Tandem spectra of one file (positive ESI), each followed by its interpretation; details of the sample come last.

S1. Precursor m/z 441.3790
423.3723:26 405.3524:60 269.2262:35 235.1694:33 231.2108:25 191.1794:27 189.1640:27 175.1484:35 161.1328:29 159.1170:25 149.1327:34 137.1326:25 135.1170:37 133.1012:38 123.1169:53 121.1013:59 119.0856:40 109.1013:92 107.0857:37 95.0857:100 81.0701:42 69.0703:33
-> Low-mass fragments fit 161.1328 C12H17+, 159.1170 C12H15+, 149.1327 C11H17+, 137.1326 C10H17+, 135.1170 C10H15+, 133.1012 C10H13+, 123.1169 C9H15+, 121.1013 C9H13+, 119.0856 C9H11+, 109.1013 C8H13+, 107.0857 C8H11+, 95.0857 C7H11+, 81.0701 C6H9+, 69.0703 C5H9+. Retention time: 5.3 min.

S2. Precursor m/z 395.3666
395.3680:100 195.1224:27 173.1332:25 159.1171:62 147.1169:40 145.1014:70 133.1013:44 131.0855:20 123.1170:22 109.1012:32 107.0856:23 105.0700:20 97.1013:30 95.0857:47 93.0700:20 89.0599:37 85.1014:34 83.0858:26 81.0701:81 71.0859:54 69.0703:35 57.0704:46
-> Ion C29H47+, likely [M+H-2H2O]+ of C29H50O2; structure open. Likely class: Steroids and steroid derivatives. Retention time: 5.4 min.
Peak assignments: 57.0704 = C4H9+ | 69.0703 = C5H9+ | 71.0859 = C5H11+ | 81.0701 = C6H9+ | 83.0858 = C6H11+ | 85.1014 = C6H13+ | 93.0700 = C7H9+ | 95.0857 = C7H11+ | 97.1013 = C7H13+ | 105.0700 = C8H9+ | 107.0856 = C8H11+ | 109.1012 = C8H13+ | 123.1170 = C9H15+ | 131.0855 = C10H11+ | 133.1013 = C10H13+ | 145.1014 = C11H13+ | 147.1169 = C11H15+ | 159.1171 = C12H15+ | 173.1332 = C13H17+ | 395.3680 = precursor

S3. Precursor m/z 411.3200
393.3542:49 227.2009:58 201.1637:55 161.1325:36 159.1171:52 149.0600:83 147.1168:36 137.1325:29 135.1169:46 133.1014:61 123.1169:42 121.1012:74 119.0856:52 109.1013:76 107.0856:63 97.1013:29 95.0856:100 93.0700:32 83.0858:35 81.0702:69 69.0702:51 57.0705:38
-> Low-mass fragments fit 161.1325 C12H17+, 159.1171 C12H15+, 147.1168 C11H15+, 137.1325 C10H17+, 135.1169 C10H15+, 133.1014 C10H13+, 123.1169 C9H15+, 121.1012 C9H13+, 119.0856 C9H11+, 109.1013 C8H13+, 107.0856 C8H11+, 97.1013 C7H13+, 95.0856 C7H11+, 93.0700 C7H9+, 83.0858 C6H11+, 81.0702 C6H9+, 69.0702 C5H9+, 57.0705 C4H9+. Tentative formulas, best first: C23H43N2O4+ 0.18. Retention time: 5.3 min.

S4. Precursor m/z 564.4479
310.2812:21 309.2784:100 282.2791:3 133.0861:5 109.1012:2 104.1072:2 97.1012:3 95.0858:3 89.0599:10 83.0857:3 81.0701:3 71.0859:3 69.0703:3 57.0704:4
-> [M+NH4]+ of C30H58O8; a weak lead is CCCCCCCCC=CCCCCCCCC(=O)OCCOCCOCCOCCOCCOCCO or something close to it. Likely class: Fatty Acyls. Retention time: 5.3 min.
Candidates for C30H58O8 [M+NH4]+, with the chance of each: CCCCCCCCC=CCCCCCCCC(=O)OCCOCCOCCOCCOCCOCCO (0.68) | other (0.32)
Peak assignments: 57.0704 = C4H9+ | 309.2784 = C20H37O2+

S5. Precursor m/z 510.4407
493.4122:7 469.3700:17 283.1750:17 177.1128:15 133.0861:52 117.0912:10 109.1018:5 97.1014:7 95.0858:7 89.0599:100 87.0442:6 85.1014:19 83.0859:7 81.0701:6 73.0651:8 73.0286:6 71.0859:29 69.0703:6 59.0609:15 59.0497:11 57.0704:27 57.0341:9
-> Low-mass fragments fit 109.1018 C8H13+, 97.1014 C7H13+, 95.0858 C7H11+, 89.0599 C4H9O2+, 87.0442 C4H7O2+, 85.1014 C6H13+, 83.0859 C6H11+, 81.0701 C6H9+, 73.0651 C4H9O+, 73.0286 C3H5O2+, 71.0859 C5H11+, 69.0703 C5H9+, 59.0609 C2H7N2+, 59.0497 C3H7O+, 57.0704 C4H9+, 57.0341 C3H5O+. Retention time: 5.3 min.

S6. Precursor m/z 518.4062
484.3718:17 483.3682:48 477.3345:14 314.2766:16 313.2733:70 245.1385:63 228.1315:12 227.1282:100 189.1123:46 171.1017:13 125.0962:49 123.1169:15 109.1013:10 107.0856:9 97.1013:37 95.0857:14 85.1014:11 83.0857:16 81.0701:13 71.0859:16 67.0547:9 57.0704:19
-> Best ion formula, uncertain: C28H56NO7+. Retention time: 5.3 min.
Peak assignments: 57.0704 = C4H9+ | 67.0547 = C5H7+ | 71.0859 = C5H11+ | 81.0701 = C6H9+ | 83.0857 = C6H11+ | 85.1014 = C6H13+ | 95.0857 = C7H11+ | 97.1013 = C7H13+ | 107.0856 = C8H11+ | 109.1013 = C8H13+ | 123.1169 = C9H15+ | 125.0962 = C8H13O+ | 171.1017 = C9H15O3+ | 189.1123 = C9H17O4+ | 227.1282 = C12H19O4+ | 245.1385 = C12H21O5+ | 313.2733 = C19H37O3+ | 483.3682 = C28H51O6+ (H2O + NH3 lost)

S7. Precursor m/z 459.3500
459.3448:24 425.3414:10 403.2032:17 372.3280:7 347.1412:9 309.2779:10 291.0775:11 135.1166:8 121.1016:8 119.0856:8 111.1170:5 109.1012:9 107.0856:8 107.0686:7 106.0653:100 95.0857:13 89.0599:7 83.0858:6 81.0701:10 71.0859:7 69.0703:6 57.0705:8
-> Low-mass fragments fit 135.1166 C10H15+, 121.1016 C9H13+, 119.0856 C9H11+, 109.1012 C8H13+, 107.0856 C8H11+, 106.0653 C7H8N+, 95.0857 C7H11+, 89.0599 C4H9O2+, 83.0858 C6H11+, 81.0701 C6H9+, 71.0859 C5H11+, 69.0703 C5H9+, 57.0705 C4H9+. Retention time: 5.4 min.

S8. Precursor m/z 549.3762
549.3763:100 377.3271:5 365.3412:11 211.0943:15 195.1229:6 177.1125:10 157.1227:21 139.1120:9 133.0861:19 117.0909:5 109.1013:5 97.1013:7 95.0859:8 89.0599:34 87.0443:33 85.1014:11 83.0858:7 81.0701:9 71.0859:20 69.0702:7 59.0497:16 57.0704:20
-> Best ion formula, uncertain: C30H54NaO7+. Retention time: 5.4 min.
Peak assignments: 57.0704 = C4H9+ | 59.0497 = C3H7O+ | 69.0702 = C5H9+ | 71.0859 = C5H11+ | 81.0701 = C6H9+ | 83.0858 = C6H11+ | 85.1014 = C6H13+ | 87.0443 = C4H7O2+ | 95.0859 = C7H11+ | 97.1013 = C7H13+ | 109.1013 = C8H13+ | 117.0909 = C6H13O2+ | 139.1120 = C9H15O+ | 157.1227 = C9H17O2+ | 195.1229 = C8H19O5+ | 211.0943 = C9H16NaO4+ | 377.3271 = C21H45O5+ | 549.3763 = precursor

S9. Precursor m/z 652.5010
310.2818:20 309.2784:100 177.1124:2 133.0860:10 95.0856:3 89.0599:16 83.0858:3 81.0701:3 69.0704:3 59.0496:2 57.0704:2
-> [M+NH4]+ of C34H66O10; a weak lead is CCCCCCCCC=CCCCCCCCC(=O)OCCOCCOCCOCCOCCOCCOCCOCCO or something close to it. Likely class: Fatty Acyls. Retention time: 5.3 min.
Candidates for C34H66O10 [M+NH4]+, with the chance of each: CCCCCCCCC=CCCCCCCCC(=O)OCCOCCOCCOCCOCCOCCOCCOCCO (0.59) | other (0.41)
Peak assignments: 309.2784 = C20H37O2+

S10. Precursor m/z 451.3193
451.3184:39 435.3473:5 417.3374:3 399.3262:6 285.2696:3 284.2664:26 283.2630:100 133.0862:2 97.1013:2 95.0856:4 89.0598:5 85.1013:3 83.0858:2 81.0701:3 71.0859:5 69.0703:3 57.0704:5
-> Low-mass fragments fit 57.0704 C4H9+. Tentative formulas, best first: C23H48O6P+ 0.20. Retention time: 5.3 min.

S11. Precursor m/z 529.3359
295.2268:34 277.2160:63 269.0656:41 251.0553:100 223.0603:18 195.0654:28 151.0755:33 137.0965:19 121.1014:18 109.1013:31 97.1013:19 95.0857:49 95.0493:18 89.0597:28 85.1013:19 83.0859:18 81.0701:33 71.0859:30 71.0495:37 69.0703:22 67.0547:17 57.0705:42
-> Low-mass fragments fit 137.0965 C9H13O+, 121.1014 C9H13+, 109.1013 C8H13+, 97.1013 C7H13+, 95.0857 C7H11+, 89.0597 C4H9O2+, 85.1013 C6H13+, 83.0859 C6H11+, 81.0701 C6H9+, 71.0859 C5H11+, 71.0495 C4H7O+, 69.0703 C5H9+, 67.0547 C5H7+, 57.0705 C4H9+. Retention time: 5.4 min.

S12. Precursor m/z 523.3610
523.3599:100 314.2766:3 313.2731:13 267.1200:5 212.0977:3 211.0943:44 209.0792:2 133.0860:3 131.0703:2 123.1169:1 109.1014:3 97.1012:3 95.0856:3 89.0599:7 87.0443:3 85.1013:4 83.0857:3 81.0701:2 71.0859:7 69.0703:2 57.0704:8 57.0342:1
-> Best ion formula, uncertain: C28H52NaO7+. Retention time: 5.3 min.
Peak assignments: 57.0704 = C4H9+ | 69.0703 = C5H9+ | 71.0859 = C5H11+ | 81.0701 = C6H9+ | 83.0857 = C6H11+ | 85.1013 = C6H13+ | 87.0443 = C4H7O2+ | 95.0856 = C7H11+ | 97.1012 = C7H13+ | 109.1014 = C8H13+ | 131.0703 = C6H11O3+ | 211.0943 = C9H16NaO4+ | 267.1200 = C12H20NaO5+ | 313.2731 = C19H37O3+ | 523.3599 = precursor

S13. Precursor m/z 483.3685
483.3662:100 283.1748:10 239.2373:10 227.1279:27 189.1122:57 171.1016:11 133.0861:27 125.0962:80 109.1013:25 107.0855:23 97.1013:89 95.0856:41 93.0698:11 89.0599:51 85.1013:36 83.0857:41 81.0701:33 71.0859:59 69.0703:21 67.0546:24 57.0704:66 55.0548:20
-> Best ion formula, uncertain: C28H51O6+. Possibly formed in the source. Retention time: 5.4 min.
Peak assignments: 55.0548 = C4H7+ | 57.0704 = C4H9+ | 67.0546 = C5H7+ | 69.0703 = C5H9+ | 71.0859 = C5H11+ | 81.0701 = C6H9+ | 83.0857 = C6H11+ | 85.1013 = C6H13+ | 93.0698 = C7H9+ | 95.0856 = C7H11+ | 97.1013 = C7H13+ | 107.0855 = C8H11+ | 109.1013 = C8H13+ | 125.0962 = C8H13O+ | 171.1016 = C9H15O3+ | 189.1122 = C9H17O4+ | 227.1279 = C12H19O4+ | 239.2373 = C16H31O+ | 483.3662 = precursor

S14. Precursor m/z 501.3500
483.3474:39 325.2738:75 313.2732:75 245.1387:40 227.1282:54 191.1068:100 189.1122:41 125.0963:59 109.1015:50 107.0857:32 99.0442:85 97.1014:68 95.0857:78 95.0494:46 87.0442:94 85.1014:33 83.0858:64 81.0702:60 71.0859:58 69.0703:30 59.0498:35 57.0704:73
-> Low-mass fragments fit 109.1015 C8H13+, 107.0857 C8H11+, 97.1014 C7H13+, 95.0857 C7H11+, 95.0494 C6H7O+, 87.0442 C4H7O2+, 85.1014 C6H13+, 83.0858 C6H11+, 81.0702 C6H9+, 71.0859 C5H11+, 69.0703 C5H9+, 59.0498 C3H7O+, 57.0704 C4H9+. Retention time: 5.3 min.

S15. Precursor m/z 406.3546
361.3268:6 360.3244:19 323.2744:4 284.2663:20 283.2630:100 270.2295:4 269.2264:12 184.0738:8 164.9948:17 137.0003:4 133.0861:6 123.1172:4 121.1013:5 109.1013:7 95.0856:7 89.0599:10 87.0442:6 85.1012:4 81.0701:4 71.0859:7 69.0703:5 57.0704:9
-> Best ion formula, uncertain: C22H48NO5+. This scan alone may not settle the call. Some main peaks are unassigned, so the spectrum may be mixed. Retention time: 5.3 min.

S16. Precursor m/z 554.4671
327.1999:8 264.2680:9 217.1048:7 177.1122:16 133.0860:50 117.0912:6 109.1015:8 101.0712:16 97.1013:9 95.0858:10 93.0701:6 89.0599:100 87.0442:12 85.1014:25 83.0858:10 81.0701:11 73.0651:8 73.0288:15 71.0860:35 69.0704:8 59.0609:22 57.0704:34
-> Ion C29H64NO8+, likely [M+NH4]+ of C29H60O8; structure open. Retention time: 5.3 min.
Candidates for C29H60O8 [M+NH4]+, with the chance of each: CCCCCCCCCCCCCCCOCCOCCOCCOCCOCCOCCOCCO (0.30) | other (0.70)
Peak assignments: 57.0704 = C4H9+ | 69.0704 = C5H9+ | 71.0860 = C5H11+ | 73.0288 = C3H5O2+ | 73.0651 = C4H9O+ | 81.0701 = C6H9+ | 83.0858 = C6H11+ | 85.1014 = C6H13+ | 87.0442 = C4H7O2+ | 93.0701 = C7H9+ | 95.0858 = C7H11+ | 97.1013 = C7H13+ | 109.1015 = C8H13+ | 117.0912 = C6H13O2+ | 264.2680 = C18H34N+

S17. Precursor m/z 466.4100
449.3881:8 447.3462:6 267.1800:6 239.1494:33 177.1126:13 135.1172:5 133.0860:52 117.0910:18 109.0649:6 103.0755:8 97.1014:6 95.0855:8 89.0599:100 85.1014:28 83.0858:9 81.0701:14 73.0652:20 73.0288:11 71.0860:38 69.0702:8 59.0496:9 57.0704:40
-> [M+NH4]+ of C25H52O6; a weak lead is CCCCCCCCCCCCCCCOCCOCCOCCOCCOCCO or something close to it. Likely class: Organooxygen compounds. Retention time: 5.4 min.
Candidates for C25H52O6 [M+NH4]+, with the chance of each: CCCCCCCCCCCCCCCOCCOCCOCCOCCOCCO (0.53) | other (0.47)
Peak assignments: 57.0704 = C4H9+ | 59.0496 = C3H7O+ | 69.0702 = C5H9+ | 71.0860 = C5H11+ | 73.0288 = C3H5O2+ | 73.0652 = C4H9O+ | 81.0701 = C6H9+ | 83.0858 = C6H11+ | 85.1014 = C6H13+ | 95.0855 = C7H11+ | 97.1014 = C7H13+ | 103.0755 = C5H11O2+ | 109.0649 = C7H9O+ | 117.0910 = C6H13O2+ | 135.1172 = C10H15+ | 239.1494 = C10H23O6+ | 267.1800 = C12H27O6+

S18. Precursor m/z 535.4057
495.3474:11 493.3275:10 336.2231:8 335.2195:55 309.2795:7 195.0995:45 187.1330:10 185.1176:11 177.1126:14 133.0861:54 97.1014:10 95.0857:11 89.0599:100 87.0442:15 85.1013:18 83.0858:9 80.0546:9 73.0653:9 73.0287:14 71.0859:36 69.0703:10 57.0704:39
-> Low-mass fragments fit 97.1014 C7H13+, 95.0857 C7H11+, 89.0599 C4H9O2+, 87.0442 C4H7O2+, 85.1013 C6H13+, 83.0858 C6H11+, 73.0653 C4H9O+, 73.0287 C3H5O2+, 71.0859 C5H11+, 69.0703 C5H9+, 57.0704 C4H9+. Retention time: 5.3 min.

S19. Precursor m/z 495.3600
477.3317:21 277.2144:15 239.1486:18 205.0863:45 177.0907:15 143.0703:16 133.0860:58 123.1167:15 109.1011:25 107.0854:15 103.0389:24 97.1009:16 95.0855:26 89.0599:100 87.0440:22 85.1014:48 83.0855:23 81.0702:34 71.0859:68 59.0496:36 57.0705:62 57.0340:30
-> Low-mass fragments fit 123.1167 C9H15+, 109.1011 C8H13+, 107.0854 C8H11+, 103.0389 C4H7O3+, 97.1009 C7H13+, 95.0855 C7H11+, 89.0599 C4H9O2+, 87.0440 C4H7O2+, 85.1014 C6H13+, 83.0855 C6H11+, 81.0702 C6H9+, 71.0859 C5H11+, 59.0496 C3H7O+, 57.0705 C4H9+, 57.0340 C3H5O+. Retention time: 5.4 min.

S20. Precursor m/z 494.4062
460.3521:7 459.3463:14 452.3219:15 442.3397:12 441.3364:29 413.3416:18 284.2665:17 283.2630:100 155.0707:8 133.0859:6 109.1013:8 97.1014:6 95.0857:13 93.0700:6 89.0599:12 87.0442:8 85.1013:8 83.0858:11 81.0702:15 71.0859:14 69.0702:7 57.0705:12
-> Ion C26H56NO7+, likely [M+NH4]+ of C26H52O7; structure open. Some main peaks are unassigned, so the spectrum may be mixed. Retention time: 5.3 min.

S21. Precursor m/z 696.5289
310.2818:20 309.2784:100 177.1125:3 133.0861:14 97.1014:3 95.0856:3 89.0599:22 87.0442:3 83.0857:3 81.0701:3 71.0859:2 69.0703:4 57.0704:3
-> [M+NH4]+ of C36H70O11; a weak lead is CCCCCCCCC=CCCCCCCCC(=O)OCCOCCOCCOCCOCCOCCOCCOCCOCCO or something close to it. Likely class: Fatty Acyls. Retention time: 5.3 min.
Candidates for C36H70O11 [M+NH4]+, with the chance of each: CCCCCCCCC=CCCCCCCCC(=O)OCCOCCOCCOCCOCCOCCOCCOCCOCCO (0.65) | other (0.35)
Peak assignments: 89.0599 = C4H9O2+ | 133.0861 = C6H13O3+ | 309.2784 = C20H37O2+

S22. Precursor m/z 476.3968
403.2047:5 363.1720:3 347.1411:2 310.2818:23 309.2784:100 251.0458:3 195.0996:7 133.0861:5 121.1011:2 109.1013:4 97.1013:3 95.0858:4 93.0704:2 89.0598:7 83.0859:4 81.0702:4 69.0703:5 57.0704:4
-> Ion formula C26H54NO6+; adduct and structure open. Some main peaks are unassigned, so the spectrum may be mixed. Retention time: 5.4 min.

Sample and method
Organism or sample type: Homo sapiens
MS platform: Q Exactive
Study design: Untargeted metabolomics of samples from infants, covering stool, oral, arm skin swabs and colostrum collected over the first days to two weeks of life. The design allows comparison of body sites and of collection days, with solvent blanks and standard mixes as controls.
This injection: material: feces; extract: ethanol-water (9:1); time: day 4; method: C18 reverse phase, positive ESI, Q Exactive
